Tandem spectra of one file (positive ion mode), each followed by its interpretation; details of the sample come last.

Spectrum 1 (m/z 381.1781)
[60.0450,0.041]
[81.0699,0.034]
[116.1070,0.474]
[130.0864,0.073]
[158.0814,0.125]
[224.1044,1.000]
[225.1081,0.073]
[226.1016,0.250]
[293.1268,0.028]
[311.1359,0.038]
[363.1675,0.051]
Formula candidates: C14H29N4O6S+ (score 0.08, explains 95%). Retention 5.4 min.

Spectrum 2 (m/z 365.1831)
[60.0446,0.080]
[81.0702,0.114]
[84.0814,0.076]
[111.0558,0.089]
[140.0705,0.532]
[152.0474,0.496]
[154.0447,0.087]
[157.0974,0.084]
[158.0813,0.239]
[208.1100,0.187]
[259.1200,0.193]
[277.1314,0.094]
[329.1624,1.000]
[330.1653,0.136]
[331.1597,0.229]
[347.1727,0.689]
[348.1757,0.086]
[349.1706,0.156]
Neutral losses: H2O to 347.1727, 2 H2O to 329.1624. Low-mass fragments fit 111.0558 C5H7N2O+, 84.0814 C5H10N+, 81.0702 C6H9+, 60.0446 C2H6NO+. Retention 5.6 min.

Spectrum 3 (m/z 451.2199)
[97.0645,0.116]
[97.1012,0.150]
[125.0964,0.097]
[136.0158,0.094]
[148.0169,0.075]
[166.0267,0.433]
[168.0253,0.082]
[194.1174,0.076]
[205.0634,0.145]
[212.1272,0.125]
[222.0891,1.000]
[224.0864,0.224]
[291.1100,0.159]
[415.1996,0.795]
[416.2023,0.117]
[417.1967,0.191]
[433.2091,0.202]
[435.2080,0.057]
Neutral losses: H2O to 433.2091, 2 H2O to 415.1996. Low-mass fragments fit 97.1012 C7H13+. Retention 5.3 min.

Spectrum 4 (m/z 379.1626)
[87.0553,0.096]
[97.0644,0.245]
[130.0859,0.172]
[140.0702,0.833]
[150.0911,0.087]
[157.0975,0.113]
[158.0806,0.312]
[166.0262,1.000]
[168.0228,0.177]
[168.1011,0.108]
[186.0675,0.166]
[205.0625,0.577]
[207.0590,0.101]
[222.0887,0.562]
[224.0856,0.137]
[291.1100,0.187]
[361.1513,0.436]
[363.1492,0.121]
Formula candidates: C14H27N4O6S+ (score 0.11, explains 96%). Neutral losses: H2O to 361.1513. Low-mass fragments fit 87.0553 C3H7N2O+. Retention 5.5 min.

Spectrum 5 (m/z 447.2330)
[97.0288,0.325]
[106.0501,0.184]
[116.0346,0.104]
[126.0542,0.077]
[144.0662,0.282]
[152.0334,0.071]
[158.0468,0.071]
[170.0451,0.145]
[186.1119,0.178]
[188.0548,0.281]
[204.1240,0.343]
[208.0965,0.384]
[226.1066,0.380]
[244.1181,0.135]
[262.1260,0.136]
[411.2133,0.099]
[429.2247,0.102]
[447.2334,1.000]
Formula candidates: C20H35N2O9+ (score 0.39, explains 100%). Neutral losses: H2O to 429.2247, 2 H2O to 411.2133. Retention 5.1 min.

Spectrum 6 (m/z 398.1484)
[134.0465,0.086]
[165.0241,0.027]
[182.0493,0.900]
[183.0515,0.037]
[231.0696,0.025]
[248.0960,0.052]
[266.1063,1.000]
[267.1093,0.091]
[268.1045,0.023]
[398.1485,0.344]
[M+H]+ of C16H23N5O5S; best candidate, uncertain: 2-Methylthioribosyl-trans-zeatin, CSc1nc(NCC=C(C)CO)c2ncn(C3OC(CO)C(O)C3O)c2n1. Retention 5.2 min.
Candidates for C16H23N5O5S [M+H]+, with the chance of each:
- 0.70 2-Methylthioribosyl-trans-zeatin, CSc1nc(NCC=C(C)CO)c2ncn(C3OC(CO)C(O)C3O)c2n1
- 0.30 something else
Peak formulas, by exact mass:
- 398.1485 precursor
- 266.1063 C11H16N5OS+
- 134.0465 C5H4N5+

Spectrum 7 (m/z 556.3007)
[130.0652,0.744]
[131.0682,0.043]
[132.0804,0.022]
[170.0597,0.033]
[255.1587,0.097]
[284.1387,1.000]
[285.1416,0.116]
Tentative composition C30H42N3O7+. Retention 5.0 min.
Peak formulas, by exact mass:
- 284.1387 C16H18N3O2+
- 255.1587 C14H23O4+
- 130.0652 C9H8N+

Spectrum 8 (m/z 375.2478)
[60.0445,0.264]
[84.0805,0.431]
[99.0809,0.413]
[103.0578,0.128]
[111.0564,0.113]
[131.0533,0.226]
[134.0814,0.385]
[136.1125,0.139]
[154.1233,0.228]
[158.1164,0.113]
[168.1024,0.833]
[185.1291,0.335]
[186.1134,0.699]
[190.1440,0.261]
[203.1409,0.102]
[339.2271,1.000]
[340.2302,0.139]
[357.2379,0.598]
Tentative composition C18H35N2O6+. Retention 5.7 min.
Peak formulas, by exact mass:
- 357.2379 C18H33N2O5+ loss of H2O
- 339.2271 C18H31N2O4+ loss of 2 H2O
- 203.1409 C14H19O+
- 190.1440 C9H20NO3+
- 186.1134 C9H16NO3+
- 185.1291 C9H17N2O2+
- 168.1024 C9H14NO2+
- 158.1164 C8H16NO2+
- 154.1233 C9H16NO+
- 136.1125 C9H14N+
- 134.0814 C5H12NO3+
- 111.0564 C5H7N2O+
- 99.0809 C6H11O+
- 84.0805 C5H10N+
- 60.0445 C2H6NO+

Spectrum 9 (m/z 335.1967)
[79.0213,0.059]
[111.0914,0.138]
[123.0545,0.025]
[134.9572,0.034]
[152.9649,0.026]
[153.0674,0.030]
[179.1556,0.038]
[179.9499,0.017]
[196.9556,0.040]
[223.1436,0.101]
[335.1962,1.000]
Formula candidates: C15H31N2O4S+ (score 0.08, explains 76%). Retention 5.1 min.

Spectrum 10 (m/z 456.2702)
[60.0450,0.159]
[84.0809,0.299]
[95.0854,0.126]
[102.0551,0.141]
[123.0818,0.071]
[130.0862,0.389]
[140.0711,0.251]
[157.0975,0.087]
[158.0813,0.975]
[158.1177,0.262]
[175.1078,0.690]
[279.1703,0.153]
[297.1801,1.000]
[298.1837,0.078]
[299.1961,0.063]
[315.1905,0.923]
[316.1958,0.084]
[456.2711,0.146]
Formula candidates: C22H38N3O7+ (score 0.14, explains 100%). Low-mass fragments fit 123.0818 C8H11O+, 102.0551 C4H8NO2+, 95.0854 C7H11+, 84.0809 C5H10N+, 60.0450 C2H6NO+. Often a marker: 84.0809 (lysine or pipecolate immonium); isomers are possible. Retention 5.0 min.

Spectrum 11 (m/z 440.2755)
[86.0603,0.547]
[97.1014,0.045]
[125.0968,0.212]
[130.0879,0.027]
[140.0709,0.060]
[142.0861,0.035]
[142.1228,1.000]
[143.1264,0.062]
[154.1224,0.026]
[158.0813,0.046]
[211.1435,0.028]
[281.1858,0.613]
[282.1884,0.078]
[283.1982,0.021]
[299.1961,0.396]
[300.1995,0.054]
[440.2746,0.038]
Formula candidates: C20H43NO7P+ (score 0.39, explains 88%); C22H38N3O6+ (score 0.16, explains 88%). Low-mass fragments fit 86.0603 C4H8NO+. Retention 5.2 min.

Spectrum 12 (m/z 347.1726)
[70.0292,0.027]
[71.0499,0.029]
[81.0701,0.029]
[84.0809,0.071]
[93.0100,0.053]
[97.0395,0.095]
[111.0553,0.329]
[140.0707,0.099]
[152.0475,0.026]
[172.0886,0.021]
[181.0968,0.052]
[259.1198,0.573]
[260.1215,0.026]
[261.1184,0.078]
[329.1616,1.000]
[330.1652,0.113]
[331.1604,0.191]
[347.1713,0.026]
Formula candidates: C14H27N4O4S+ (score 0.13, explains 87%). Neutral losses: H2O to 329.1616. Low-mass fragments fit 111.0553 C5H7N2O+, 97.0395 C4H5N2O+, 84.0809 C5H10N+. Retention 5.6 min.

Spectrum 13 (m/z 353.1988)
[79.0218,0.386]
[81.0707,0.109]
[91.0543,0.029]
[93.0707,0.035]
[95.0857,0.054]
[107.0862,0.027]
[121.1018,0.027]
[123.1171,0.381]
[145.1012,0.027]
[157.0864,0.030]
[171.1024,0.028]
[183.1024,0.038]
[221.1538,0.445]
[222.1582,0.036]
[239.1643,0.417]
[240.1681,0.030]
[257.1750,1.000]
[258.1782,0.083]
Formula candidates: C16H33O6S+ (score 0.29, explains 90%). Low-mass fragments fit 123.1171 C9H15+, 95.0857 C7H11+, 81.0707 C6H9+. Retention 5.1 min.

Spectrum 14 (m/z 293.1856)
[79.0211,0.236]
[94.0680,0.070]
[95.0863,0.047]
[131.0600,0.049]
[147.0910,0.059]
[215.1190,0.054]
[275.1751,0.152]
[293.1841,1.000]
Neutral losses: H2O to 275.1751. Low-mass fragments fit 95.0863 C7H11+. Retention 5.5 min.

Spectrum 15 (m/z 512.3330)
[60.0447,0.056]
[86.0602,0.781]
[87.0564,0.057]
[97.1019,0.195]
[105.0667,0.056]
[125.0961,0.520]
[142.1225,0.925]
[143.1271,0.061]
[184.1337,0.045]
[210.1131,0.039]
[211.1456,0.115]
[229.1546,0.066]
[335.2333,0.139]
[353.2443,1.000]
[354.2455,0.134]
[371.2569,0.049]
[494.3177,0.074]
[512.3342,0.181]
Formula candidates: C26H46N3O7+ (score 0.09, explains 95%). Low-mass fragments fit 97.1019 C7H13+, 87.0564 C3H7N2O+, 86.0602 C4H8NO+, 60.0447 C2H6NO+. Retention 5.5 min.

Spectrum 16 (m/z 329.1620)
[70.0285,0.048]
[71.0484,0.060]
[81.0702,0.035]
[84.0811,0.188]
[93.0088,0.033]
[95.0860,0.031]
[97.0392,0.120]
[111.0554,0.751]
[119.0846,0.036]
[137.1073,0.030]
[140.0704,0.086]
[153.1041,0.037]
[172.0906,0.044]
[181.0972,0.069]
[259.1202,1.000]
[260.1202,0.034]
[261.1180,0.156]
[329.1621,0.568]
Formula candidates: C15H26N2O4P+ (score 0.18, explains 87%). Low-mass fragments fit 111.0554 C5H7N2O+, 84.0811 C5H10N+. Often a marker: 84.0811 (lysine or pipecolate immonium); isomers are possible. Retention 5.6 min.

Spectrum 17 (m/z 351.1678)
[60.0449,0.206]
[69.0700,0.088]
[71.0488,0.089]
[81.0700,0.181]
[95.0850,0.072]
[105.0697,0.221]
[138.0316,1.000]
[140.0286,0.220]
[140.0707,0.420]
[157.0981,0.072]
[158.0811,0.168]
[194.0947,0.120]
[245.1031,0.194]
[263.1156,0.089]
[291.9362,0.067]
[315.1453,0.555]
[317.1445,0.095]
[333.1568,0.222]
Formula candidates: C16H23N4O5+ (score 0.08, explains 93%). Neutral losses: H2O to 333.1568, 2 H2O to 315.1453. Low-mass fragments fit 105.0697 C8H9+, 81.0700 C6H9+, 69.0700 C5H9+, 60.0449 C2H6NO+. Retention 5.2 min.

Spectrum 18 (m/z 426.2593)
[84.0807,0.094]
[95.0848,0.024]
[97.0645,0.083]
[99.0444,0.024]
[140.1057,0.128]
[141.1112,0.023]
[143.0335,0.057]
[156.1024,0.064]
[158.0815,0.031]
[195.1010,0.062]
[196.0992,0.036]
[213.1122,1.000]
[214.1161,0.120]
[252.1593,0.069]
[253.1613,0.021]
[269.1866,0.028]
Formula candidates: C21H36N3O6+ (score 0.21, explains 89%). Low-mass fragments fit 84.0807 C5H10N+. Retention 5.1 min.

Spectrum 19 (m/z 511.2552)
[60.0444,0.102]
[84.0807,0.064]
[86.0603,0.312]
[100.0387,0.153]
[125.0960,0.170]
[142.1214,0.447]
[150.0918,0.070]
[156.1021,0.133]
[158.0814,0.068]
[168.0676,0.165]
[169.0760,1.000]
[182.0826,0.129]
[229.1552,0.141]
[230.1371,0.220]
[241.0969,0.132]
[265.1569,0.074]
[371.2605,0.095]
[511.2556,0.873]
Low-mass fragments fit 86.0603 C4H8NO+, 84.0807 C5H10N+, 60.0444 C2H6NO+. Retention 5.7 min.

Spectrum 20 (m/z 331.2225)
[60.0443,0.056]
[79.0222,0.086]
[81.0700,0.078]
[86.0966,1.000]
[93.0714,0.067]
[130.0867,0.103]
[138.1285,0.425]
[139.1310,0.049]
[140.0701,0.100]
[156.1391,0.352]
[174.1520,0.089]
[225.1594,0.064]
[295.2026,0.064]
Formula candidates: C16H31N2O5+ (score 0.59, explains 78%). The first would be C16H30N2O5 as [M+H]+. If C16H31N2O5+: peaks explained: 295.2026 C16H27N2O3+, 225.1594 C12H21N2O2+, 156.1391 C9H18NO+, 140.0701 C7H10NO2+, 138.1285 C9H16N+, 130.0867 C6H12NO2+, 86.0966 C5H12N+, 81.0700 C6H9+, 60.0443 C2H6NO+. Retention 5.5 min.

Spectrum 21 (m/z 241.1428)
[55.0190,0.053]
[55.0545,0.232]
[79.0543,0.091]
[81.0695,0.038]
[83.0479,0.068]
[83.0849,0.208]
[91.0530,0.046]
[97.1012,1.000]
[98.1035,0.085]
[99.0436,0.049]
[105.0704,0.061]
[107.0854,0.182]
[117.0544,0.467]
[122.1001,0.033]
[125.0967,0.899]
Tentative composition C13H21O4+. Retention 5.6 min.
Peak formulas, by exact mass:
- 125.0967 C8H13O+
- 117.0544 C5H9O3+
- 107.0854 C8H11+
- 105.0704 C8H9+
- 99.0436 C5H7O2+
- 97.1012 C7H13+
- 91.0530 C7H7+
- 83.0849 C6H11+
- 83.0479 C5H7O+
- 79.0543 C6H7+
- 55.0545 C4H7+
- 55.0190 C3H3O+

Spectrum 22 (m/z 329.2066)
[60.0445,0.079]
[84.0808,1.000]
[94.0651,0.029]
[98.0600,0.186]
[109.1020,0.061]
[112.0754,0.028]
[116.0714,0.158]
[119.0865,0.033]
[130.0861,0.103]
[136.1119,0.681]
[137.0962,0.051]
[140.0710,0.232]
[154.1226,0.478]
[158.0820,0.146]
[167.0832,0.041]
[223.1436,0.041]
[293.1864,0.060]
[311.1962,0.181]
C16H29N2O5+; most likely C16H28N2O5 as [M+H]+. No structure assigned. Likely class: Carboxylic acids and derivatives. Retention 5.0 min.
Peak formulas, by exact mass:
- 311.1962 C16H27N2O4+ loss of H2O
- 293.1864 C16H25N2O3+ loss of 2 H2O
- 223.1436 C12H19N2O2+
- 158.0820 C7H12NO3+
- 154.1226 C9H16NO+
- 140.0710 C7H10NO2+
- 137.0962 C9H13O+
- 136.1119 C9H14N+
- 130.0861 C6H12NO2+
- 116.0714 C5H10NO2+
- 109.1020 C8H13+
- 98.0600 C5H8NO+
- 84.0808 C5H10N+
- 60.0445 C2H6NO+

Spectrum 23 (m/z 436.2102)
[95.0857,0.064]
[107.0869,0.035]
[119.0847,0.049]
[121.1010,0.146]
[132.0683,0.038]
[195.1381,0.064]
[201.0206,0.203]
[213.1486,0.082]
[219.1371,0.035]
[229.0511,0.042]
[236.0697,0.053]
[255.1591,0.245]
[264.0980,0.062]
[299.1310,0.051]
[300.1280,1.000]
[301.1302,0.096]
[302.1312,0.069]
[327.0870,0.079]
Low-mass fragments fit 121.1010 C9H13+, 95.0857 C7H11+. Retention 5.0 min.

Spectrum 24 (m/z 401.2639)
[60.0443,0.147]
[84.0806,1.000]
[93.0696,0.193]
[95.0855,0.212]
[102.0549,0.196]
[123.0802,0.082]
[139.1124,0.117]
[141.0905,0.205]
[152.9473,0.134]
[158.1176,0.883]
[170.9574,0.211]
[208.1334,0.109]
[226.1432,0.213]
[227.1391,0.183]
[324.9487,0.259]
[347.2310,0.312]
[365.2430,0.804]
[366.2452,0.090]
C20H37N2O6+; most likely C20H36N2O6 as [M+H]+. No structure assigned. Retention 5.8 min.
Peak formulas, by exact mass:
- 365.2430 C20H33N2O4+ loss of 2 H2O
- 347.2310 C20H31N2O3+ loss of 3 H2O
- 227.1391 C11H19N2O3+
- 226.1432 C12H20NO3+
- 208.1334 C12H18NO2+
- 158.1176 C8H16NO2+
- 141.0905 C8H13O2+
- 139.1124 C9H15O+
- 123.0802 C8H11O+
- 102.0549 C4H8NO2+
- 95.0855 C7H11+
- 93.0696 C7H9+
- 84.0806 C5H10N+
- 60.0443 C2H6NO+

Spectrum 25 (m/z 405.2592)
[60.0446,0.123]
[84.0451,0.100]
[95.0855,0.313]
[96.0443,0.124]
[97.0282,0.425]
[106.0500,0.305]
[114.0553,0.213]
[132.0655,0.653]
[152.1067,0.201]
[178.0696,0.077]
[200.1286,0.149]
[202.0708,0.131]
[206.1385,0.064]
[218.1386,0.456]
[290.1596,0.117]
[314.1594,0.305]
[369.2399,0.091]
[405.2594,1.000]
C19H37N2O7+; most likely C19H36N2O7 as [M+H]+. No structure assigned. Retention 5.5 min.
Peak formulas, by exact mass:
- 405.2594 precursor
- 369.2399 C19H33N2O5+ loss of 2 H2O
- 290.1596 C13H24NO6+
- 218.1386 C10H20NO4+
- 206.1385 C9H20NO4+
- 202.0708 C8H12NO5+
- 200.1286 C10H18NO3+
- 178.0696 C6H12NO5+
- 152.1067 C9H14NO+
- 132.0655 C5H10NO3+
- 114.0553 C5H8NO2+
- 106.0500 C3H8NO3+
- 97.0282 C5H5O2+
- 96.0443 C5H6NO+
- 95.0855 C7H11+
- 84.0451 C4H6NO+
- 60.0446 C2H6NO+

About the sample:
Species: Streptomyces coelicolor
Mass spectrometer: ESI-qQTOF Impact II
Study design: Streptomyces sp. BRA-346 produces epoxyketone peptide proteasome inhibitors at low yield. The epn/tmc gene cluster was cloned into the host Streptomyces coelicolor M1146, and extracts of the wild type, the recombinant and the host were compared by LC-MS/MS molecular networking.
Preparation in this study: Ethyl acetate extraction of 100 ml cultures, resuspended in DMSO; UPLC BEH C18 with water/acetonitrile gradient, Bruker Impact II qTOF, positive mode, data-dependent MS/MS.
Strain: M1146-epn/tmc
Medium: A1 medium
Genotype: heterologous expression of epn/tmc cluster
Method: positive mode LC-MS/MS
Extract: ethyl acetate crude extract
Data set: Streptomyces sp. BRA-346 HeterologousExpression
